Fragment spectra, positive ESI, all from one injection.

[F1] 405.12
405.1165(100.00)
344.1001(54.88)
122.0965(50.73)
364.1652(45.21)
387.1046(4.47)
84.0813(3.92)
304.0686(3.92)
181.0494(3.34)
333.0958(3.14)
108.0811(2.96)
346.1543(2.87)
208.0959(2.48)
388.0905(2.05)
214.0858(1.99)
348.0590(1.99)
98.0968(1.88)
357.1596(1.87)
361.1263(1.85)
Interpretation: By mass alone: 122.0965 C8H12N+, 108.0811 C7H10N+, 84.0813 C5H10N+. No confident formula. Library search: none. Eluted at 300 s.

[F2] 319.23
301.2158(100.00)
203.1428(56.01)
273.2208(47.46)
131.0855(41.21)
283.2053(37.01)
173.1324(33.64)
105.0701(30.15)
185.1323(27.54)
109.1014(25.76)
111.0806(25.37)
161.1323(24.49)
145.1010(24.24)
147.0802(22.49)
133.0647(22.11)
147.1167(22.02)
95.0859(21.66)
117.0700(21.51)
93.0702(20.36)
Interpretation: By mass alone: 117.0700 C9H9+, 111.0806 C7H11O+, 109.1014 C8H13+, 105.0701 C8H9+, 95.0859 C7H11+, 93.0702 C7H9+. No confident formula. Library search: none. Eluted at 292 s.

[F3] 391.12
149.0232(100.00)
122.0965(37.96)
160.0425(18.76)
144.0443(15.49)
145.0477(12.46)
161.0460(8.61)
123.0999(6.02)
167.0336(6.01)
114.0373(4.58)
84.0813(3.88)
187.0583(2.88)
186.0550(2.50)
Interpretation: By mass alone: 122.0965 C8H12N+. No confident formula. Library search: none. Eluted at 291 s.

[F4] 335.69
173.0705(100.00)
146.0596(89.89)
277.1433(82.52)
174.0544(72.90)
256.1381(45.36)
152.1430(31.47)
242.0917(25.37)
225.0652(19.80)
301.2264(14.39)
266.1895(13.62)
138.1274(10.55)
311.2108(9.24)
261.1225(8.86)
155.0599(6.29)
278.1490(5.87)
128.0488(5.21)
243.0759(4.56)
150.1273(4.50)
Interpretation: By mass alone: 128.0488 C9H6N+. No confident formula. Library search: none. Eluted at 304 s.

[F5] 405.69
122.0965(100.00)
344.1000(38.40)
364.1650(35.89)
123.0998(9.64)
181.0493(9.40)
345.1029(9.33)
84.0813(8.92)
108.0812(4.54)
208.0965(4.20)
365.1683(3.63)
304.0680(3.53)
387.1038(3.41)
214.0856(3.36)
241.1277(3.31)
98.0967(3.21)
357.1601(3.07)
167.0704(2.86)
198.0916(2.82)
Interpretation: By mass alone: 122.0965 C8H12N+, 84.0813 C5H10N+. No confident formula. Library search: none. Eluted at 300 s.

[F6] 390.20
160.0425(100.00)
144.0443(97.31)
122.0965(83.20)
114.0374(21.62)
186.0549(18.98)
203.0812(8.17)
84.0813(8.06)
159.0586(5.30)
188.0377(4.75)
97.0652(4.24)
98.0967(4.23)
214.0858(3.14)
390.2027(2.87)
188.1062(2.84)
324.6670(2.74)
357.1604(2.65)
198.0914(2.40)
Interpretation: By mass alone: 122.0965 C8H12N+, 84.0813 C5H10N+. No confident formula. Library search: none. Eluted at 299 s.

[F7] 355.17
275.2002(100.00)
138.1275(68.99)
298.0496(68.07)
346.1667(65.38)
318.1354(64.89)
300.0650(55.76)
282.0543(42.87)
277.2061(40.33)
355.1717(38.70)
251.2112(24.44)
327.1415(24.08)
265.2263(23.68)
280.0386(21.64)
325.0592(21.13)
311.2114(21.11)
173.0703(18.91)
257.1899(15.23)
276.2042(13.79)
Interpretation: Likely metal adduct ion. (p = 0.52). Eluted at 304 s.

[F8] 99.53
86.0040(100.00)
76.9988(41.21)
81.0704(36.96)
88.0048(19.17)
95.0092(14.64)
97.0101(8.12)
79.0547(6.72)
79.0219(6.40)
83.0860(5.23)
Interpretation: No confident formula. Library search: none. Eluted at 302 s.

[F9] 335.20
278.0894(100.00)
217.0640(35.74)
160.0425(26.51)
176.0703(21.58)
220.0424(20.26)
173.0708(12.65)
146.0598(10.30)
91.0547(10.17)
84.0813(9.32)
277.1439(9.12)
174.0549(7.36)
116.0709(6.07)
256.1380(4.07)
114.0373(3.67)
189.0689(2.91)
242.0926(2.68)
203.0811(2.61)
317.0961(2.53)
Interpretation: By mass alone: 116.0709 C5H10NO2+, 91.0547 C7H7+, 84.0813 C5H10N+. No confident formula. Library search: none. Eluted at 301 s.

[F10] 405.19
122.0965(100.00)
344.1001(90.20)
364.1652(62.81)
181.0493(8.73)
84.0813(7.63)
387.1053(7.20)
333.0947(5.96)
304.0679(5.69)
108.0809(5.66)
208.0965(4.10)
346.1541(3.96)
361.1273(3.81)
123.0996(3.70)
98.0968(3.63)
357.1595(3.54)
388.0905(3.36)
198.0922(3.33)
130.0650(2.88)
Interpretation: By mass alone: 122.0965 C8H12N+, 108.0809 C7H10N+, 84.0813 C5H10N+. No confident formula. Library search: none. Eluted at 300 s.

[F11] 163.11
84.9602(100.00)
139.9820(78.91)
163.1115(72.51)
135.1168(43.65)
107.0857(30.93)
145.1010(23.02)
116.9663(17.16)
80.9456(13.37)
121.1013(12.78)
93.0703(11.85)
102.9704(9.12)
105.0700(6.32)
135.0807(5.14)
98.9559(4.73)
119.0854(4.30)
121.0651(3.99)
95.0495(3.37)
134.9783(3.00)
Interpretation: By mass alone: 145.1010 C11H13+, 135.1168 C10H15+, 121.1013 C9H13+, 107.0857 C8H11+, 105.0700 C8H9+, 93.0703 C7H9+. No confident formula. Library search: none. Eluted at 298 s.

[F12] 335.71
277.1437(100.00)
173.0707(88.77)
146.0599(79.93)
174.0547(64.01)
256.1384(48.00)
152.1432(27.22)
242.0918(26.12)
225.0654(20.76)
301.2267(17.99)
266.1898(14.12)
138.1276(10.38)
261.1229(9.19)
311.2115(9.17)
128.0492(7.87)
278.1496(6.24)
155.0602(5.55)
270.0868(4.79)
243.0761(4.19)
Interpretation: By mass alone: 128.0492 C9H6N+. No confident formula. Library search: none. Eluted at 304 s.

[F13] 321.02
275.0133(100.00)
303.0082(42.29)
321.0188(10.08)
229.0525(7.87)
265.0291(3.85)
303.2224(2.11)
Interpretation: No confident formula. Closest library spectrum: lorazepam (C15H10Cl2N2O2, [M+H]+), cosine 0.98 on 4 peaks; too weak to name it. Eluted at 296 s.

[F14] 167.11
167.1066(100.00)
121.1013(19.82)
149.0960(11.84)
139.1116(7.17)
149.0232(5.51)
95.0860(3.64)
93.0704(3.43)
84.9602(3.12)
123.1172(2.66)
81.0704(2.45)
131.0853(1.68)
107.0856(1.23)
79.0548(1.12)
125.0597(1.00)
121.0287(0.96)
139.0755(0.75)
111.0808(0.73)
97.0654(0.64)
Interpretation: No confident formula. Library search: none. Eluted at 294 s.

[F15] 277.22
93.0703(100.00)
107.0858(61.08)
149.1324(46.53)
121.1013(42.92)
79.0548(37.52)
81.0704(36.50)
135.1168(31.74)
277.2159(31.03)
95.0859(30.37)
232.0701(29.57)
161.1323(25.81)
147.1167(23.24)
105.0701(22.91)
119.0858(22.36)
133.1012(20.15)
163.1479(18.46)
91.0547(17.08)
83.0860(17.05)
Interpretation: No confident formula. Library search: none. Eluted at 294 s.

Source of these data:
Mass spectrometer: Q Exactive
Study design: A mixture of 137 standard compounds at equimolar concentration was serially diluted tenfold from 10 uM to 100 pM to build a calibration curve. Each dilution series was injected three times on different days under identical conditions.
Preparation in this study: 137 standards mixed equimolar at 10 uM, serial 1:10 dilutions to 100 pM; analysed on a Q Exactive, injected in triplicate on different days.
Method: Q Exactive
Material: mixture of 137 standard compounds
Run type: standard
Dose: 10 uM
Data set: 137 Standarts QE No Background
